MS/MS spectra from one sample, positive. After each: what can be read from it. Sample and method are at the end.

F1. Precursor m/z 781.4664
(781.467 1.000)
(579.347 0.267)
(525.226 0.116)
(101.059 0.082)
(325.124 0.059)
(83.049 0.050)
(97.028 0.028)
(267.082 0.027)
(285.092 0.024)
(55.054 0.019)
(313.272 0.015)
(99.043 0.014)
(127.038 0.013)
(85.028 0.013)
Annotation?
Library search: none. No formula scored well. Small ions: 127.038 C6H7O3+, 101.059 C5H9O2+, 99.043 C5H7O2+, 97.028 C5H5O2+, 83.049 C5H7O+, 55.054 C4H7+. RT 11.7 min.

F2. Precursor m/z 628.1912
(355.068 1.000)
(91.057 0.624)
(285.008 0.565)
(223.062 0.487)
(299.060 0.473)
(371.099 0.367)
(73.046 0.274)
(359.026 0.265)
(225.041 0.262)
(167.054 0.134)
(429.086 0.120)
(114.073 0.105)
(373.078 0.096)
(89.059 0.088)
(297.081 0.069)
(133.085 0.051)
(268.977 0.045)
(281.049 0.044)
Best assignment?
Reads as siloxane background ion. RT 11.7 min.

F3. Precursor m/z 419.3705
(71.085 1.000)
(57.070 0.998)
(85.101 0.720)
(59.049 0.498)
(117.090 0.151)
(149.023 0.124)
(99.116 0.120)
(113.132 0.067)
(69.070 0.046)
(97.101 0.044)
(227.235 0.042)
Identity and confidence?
[M+H]+ of C24H50O5; a weak lead is CCCCCCCCCCCCOCC(C)OCC(C)OCC(C)OCC(C)O or something close to it. RT 11.7 min.
Ranked candidates for C24H50O5 [M+H]+: CCCCCCCCCCCCOCC(C)OCC(C)OCC(C)OCC(C)O 55% | 2-[2-[2-(2-dodecoxypropoxy)propoxy]propoxy]propan-1-ol, CCCCCCCCCCCCOC(C)COC(C)COC(C)COC(C)CO 20% | other 25%

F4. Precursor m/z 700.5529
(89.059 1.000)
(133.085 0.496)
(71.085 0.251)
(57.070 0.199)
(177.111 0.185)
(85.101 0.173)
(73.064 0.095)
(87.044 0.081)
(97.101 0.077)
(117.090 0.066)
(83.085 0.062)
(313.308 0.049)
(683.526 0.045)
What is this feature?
[M+NH4]+ of C36H74O11; a weak lead is CCCCCCCCCCCCCCCCOCCOCCOCCOCCOCCOCCOCCOCCOCCOCCO or something close to it. RT 11.7 min.
Ranked candidates for C36H74O11 [M+NH4]+: CCCCCCCCCCCCCCCCOCCOCCOCCOCCOCCOCCOCCOCCOCCOCCO 40% | other 60%

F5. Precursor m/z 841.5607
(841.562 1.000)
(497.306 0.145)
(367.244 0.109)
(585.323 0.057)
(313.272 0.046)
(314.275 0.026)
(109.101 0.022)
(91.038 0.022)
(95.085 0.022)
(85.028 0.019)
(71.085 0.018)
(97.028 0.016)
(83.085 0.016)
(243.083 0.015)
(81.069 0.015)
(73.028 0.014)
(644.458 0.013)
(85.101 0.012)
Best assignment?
Likely formula C44H82O13 ([M+Na]+, ion C44H82NaO13+). RT 11.8 min.

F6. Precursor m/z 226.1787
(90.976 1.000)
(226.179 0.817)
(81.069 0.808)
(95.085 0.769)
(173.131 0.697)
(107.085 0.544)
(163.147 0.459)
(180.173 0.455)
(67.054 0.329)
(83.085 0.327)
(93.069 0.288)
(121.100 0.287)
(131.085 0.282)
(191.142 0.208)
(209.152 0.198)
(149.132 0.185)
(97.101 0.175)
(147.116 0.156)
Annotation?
The ion is C13H24NO2+. RT 11.8 min.

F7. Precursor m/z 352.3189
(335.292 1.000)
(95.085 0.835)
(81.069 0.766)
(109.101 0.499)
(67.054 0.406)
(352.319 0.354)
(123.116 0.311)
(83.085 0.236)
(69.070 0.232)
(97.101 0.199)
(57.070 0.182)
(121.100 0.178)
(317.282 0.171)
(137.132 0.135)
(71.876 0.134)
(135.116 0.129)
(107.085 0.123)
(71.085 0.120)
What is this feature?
Tentatively the lipid FA 22:3 (C22H38O2, [M+NH4]+). RT 11.8 min.

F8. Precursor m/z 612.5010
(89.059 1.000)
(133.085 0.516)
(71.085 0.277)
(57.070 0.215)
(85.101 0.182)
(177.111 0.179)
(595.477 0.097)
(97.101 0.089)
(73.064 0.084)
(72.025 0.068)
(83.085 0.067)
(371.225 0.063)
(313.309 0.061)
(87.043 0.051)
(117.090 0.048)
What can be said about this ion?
[M+NH4]+ of C32H66O9; a weak lead is CCCCCCCCCCCCOCCOCCOCCOCCOCCOCCOCCOCCOCCCC or something close to it. RT 11.8 min.
Ranked candidates for C32H66O9 [M+NH4]+: CCCCCCCCCCCCOCCOCCOCCOCCOCCOCCOCCOCCOCCCC 63% | CCCCCCCCCCCCCCCCOCCOCCOCCOCCOCCOCCOCCOCCO 4% | other 33%

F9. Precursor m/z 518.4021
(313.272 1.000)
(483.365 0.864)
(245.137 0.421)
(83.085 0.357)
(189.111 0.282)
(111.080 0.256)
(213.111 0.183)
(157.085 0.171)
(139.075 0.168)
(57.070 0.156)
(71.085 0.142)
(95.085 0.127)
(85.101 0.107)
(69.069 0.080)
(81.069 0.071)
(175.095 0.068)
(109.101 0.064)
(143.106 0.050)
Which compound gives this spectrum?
Peaks explained: 483.365 C28H51O6+, 313.272 C19H37O3+, 245.137 C12H21O5+, 83.085 C6H11+. Best ion formula, uncertain: C28H56NO7+. RT 11.8 min.

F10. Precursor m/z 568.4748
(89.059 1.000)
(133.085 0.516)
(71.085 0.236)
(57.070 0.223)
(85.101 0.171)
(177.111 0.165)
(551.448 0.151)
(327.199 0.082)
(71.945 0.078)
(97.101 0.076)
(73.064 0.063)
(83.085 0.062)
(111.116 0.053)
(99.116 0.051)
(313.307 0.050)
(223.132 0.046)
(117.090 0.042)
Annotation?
[M+NH4]+ of C30H62O8; a weak lead is CCCCCCCCCCCCCCCCOCCOCCOCCOCCOCCOCCOCCO or something close to it. Likely class: Organooxygen compounds. RT 11.8 min.
Ranked candidates for C30H62O8 [M+NH4]+: CCCCCCCCCCCCCCCCOCCOCCOCCOCCOCCOCCOCCO 64% | other 36%

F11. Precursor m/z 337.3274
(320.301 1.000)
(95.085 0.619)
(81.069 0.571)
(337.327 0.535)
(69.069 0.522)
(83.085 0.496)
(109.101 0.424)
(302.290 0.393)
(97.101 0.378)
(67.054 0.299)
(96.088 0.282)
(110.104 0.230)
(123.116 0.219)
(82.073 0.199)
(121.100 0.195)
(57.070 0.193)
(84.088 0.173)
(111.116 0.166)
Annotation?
The ion is C22H42NO+. The selected precursor is its M+1 isotope peak. RT 11.8 min.

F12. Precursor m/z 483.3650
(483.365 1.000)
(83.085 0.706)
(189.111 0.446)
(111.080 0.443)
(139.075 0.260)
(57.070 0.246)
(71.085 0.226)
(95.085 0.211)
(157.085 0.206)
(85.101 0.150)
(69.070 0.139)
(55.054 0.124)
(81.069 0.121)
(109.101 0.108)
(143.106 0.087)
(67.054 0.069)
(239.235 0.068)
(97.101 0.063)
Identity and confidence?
Best ion formula, uncertain: C28H51O6+. RT 11.8 min.

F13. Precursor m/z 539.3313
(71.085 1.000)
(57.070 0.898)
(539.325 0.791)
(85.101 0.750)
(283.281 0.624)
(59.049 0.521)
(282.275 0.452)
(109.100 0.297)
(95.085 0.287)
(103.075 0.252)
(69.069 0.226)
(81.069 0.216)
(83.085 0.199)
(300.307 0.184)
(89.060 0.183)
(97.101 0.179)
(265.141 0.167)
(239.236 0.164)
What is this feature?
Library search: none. Ranked ion formulas (unconfirmed): C26H52O9P+, score 0.43. Small ions: 109.100 C8H13+, 103.075 C5H11O2+, 95.085 C7H11+, 85.101 C6H13+, 71.085 C5H11+, 69.069 C5H9+, 59.049 C3H7O+, 57.070 C4H9+. RT 11.8 min.

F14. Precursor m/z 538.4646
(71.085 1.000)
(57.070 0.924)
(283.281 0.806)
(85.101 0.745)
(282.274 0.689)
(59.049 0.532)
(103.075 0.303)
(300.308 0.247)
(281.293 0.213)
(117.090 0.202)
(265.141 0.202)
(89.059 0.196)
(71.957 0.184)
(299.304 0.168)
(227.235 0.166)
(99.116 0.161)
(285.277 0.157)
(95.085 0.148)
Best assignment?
Likely formula C29H60O7 ([M+NH4]+, ion C29H64NO7+). RT 11.8 min.
Ranked candidates for C29H60O7 [M+NH4]+: CCCCCCCCCCCCCCCOCC(C)OCC(C)OCCOCCOCCOCCO 32% | CCCCCCCCCCCCCCOCC(C)OCC(C)OCC(C)OCCOCCOCCO 7% | CCCCCCCCCCCCCOCC(C)OCC(C)OCC(C)OCC(C)OCCOCCO 5% | other 56%

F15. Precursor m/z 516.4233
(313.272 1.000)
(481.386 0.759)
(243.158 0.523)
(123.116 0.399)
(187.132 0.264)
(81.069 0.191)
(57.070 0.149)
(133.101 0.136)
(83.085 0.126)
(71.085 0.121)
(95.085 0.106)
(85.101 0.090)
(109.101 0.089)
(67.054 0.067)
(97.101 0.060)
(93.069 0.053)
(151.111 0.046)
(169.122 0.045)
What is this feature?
Best ion formula, uncertain: C29H58NO6+. RT 11.8 min.

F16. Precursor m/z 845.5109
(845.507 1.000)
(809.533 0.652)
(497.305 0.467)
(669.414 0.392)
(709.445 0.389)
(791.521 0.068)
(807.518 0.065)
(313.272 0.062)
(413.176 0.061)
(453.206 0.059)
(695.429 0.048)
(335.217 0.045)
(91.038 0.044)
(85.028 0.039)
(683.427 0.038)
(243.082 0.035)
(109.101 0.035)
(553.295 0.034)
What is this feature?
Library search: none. No formula scored well. Precursor loses HCl to 809.533. Small ions: 109.101 C8H13+, 91.038 C3H7O3+, 85.028 C4H5O2+. RT 11.8 min.

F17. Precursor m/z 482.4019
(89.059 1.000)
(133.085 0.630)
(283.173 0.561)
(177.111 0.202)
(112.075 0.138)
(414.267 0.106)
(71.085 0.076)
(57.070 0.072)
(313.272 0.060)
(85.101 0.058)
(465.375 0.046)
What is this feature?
Main product ions: 283.173 C12H27O7+, 71.085 C5H11+, 57.070 C4H9+. Likely formula C25H52O7 ([M+NH4]+, ion C25H56NO7+). RT 11.9 min.
Ranked candidates for C25H52O7 [M+NH4]+: CCCCCCCCCCCCCOCCOCCOCCOCCOCCOCCO 28% | CCCCCCCCCCCC(C)OCCOCCOCCOCCOCCOCCO (in silico) 6% | other 66%

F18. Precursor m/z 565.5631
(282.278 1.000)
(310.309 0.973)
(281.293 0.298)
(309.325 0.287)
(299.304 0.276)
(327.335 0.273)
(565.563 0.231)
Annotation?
Assigned ions: 310.309 C20H40NO+, 309.325 C20H41N2+, 282.278 C18H36NO+, 281.293 C18H37N2+. [M+H]+ of C36H72N2O2; probably N-[2-(hexadecanoylamino)ethyl]octadecanamide, CCCCCCCCCCCCCCCCCC(=O)NCCNC(=O)CCCCCCCCCCCCCCC or a near isomer. RT 11.9 min.
Ranked candidates for C36H72N2O2 [M+H]+: N-[2-(hexadecanoylamino)ethyl]octadecanamide, CCCCCCCCCCCCCCCCCC(=O)NCCNC(=O)CCCCCCCCCCCCCCC 73% | other 27%

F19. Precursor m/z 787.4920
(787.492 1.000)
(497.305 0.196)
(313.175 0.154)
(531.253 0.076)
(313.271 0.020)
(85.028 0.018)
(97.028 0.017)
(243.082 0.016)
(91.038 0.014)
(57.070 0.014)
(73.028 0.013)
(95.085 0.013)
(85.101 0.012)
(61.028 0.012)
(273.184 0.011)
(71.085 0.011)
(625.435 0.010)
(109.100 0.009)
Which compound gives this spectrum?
Main product ions: 497.305 C25H46NaO8+, 313.175 C18H26NaO3+. Likely formula C43H72O11 ([M+Na]+, ion C43H72NaO11+). RT 11.9 min.

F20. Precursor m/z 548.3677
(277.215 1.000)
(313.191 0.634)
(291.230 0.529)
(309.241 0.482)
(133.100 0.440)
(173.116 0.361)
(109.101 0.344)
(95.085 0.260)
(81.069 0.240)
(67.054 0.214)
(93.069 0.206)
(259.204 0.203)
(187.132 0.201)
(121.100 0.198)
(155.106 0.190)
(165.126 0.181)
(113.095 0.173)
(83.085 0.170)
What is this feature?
Best ion formula, uncertain: C28H55NO7P+. This spectrum alone may not be enough to confirm it. RT 12.0 min.

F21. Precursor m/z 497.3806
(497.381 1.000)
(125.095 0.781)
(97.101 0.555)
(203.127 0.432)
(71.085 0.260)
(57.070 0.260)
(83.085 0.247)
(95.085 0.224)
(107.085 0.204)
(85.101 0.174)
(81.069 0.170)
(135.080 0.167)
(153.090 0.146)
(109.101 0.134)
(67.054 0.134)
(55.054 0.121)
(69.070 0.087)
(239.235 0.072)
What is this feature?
Peaks explained: 203.127 C10H19O4+, 125.095 C8H13O+, 97.101 C7H13+, 71.085 C5H11+. Best ion formula, uncertain: C29H53O6+. RT 12.0 min.

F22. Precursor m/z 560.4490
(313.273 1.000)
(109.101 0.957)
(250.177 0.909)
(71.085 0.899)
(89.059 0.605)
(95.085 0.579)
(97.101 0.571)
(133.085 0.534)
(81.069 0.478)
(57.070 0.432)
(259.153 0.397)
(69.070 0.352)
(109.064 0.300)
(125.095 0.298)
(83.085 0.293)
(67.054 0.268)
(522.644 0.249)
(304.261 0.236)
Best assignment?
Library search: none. No formula scored well. Small ions: 133.085 C6H13O3+, 109.101 C8H13+, 97.101 C7H13+, 95.085 C7H11+, 89.059 C4H9O2+, 81.069 C6H9+, 71.085 C5H11+, 57.070 C4H9+. RT 12.0 min.

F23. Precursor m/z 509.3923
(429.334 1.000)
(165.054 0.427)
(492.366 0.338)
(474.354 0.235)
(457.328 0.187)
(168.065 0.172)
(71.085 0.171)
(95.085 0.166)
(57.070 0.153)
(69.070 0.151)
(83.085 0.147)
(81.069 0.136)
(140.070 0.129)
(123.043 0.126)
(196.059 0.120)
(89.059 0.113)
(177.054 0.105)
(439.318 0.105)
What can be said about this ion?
Fragment formulas: 492.366 C29H50NO5+, 474.354 C29H48NO4+, 429.334 C28H45O3+, 165.054 C9H9O3+. Likely formula C29H49NO5 ([M+NH4]+, ion C29H53N2O5+). RT 12.0 min.

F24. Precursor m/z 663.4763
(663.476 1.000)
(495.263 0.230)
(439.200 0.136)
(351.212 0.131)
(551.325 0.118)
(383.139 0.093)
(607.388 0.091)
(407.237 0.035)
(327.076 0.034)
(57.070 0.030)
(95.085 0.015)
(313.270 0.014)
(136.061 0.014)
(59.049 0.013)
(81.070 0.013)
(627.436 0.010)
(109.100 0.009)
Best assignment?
Main product ions: 407.237 C21H36NaO6+, 351.212 C18H32NaO5+, 95.085 C7H11+, 81.070 C6H9+, 59.049 C3H7O+, 57.070 C4H9+. Likely formula C37H68O8 ([M+Na]+, ion C37H68NaO8+). RT 12.0 min.

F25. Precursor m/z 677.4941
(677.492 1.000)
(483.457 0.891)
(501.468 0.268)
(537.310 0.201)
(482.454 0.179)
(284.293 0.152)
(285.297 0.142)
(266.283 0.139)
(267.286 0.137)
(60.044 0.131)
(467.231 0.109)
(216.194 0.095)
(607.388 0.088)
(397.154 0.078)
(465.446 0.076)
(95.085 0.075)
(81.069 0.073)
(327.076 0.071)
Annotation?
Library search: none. No formula scored well. Small ions: 95.085 C7H11+, 81.069 C6H9+, 60.044 C2H6NO+. RT 12.0 min.

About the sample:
Listed for the study as a whole: environmental samples, Synechococcus
Instrument: Q Exactive Plus
Preparation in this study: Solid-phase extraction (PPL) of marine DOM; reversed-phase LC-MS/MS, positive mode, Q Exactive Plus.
Method: positive mode MS2, Q Exactive Plus
Material: algal extract
Dataset: DOM Inter-Laboratory-LCMS-2021-Lab030
Keywords: DOM, Interlab study
